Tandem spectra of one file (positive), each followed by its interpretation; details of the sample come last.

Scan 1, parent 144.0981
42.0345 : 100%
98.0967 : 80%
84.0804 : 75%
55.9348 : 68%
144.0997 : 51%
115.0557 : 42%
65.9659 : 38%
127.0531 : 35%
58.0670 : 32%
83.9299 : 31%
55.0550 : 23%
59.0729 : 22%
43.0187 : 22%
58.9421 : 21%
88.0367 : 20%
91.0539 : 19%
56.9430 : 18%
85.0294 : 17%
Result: Not annotated.

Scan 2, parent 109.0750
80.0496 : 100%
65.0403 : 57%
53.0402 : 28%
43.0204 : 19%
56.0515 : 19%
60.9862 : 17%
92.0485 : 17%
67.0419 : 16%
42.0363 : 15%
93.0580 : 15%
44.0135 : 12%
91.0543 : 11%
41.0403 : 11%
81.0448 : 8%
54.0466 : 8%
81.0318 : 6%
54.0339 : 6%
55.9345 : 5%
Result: Neutral losses: NH3 to 92.0485. By mass alone: 81.0448 C4H5N2+, 80.0496 C5H6N+, 54.0339 C3H4N+.

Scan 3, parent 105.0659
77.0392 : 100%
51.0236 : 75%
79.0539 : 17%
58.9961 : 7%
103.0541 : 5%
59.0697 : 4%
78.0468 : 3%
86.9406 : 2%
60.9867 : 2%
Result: Ion formula probably C3H9N2O2+. Some main peaks are unassigned, so the spectrum may be mixed.

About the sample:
Sample origin: Homo sapiens
Instrument: 6545 Q-TOF LC/MS
Study: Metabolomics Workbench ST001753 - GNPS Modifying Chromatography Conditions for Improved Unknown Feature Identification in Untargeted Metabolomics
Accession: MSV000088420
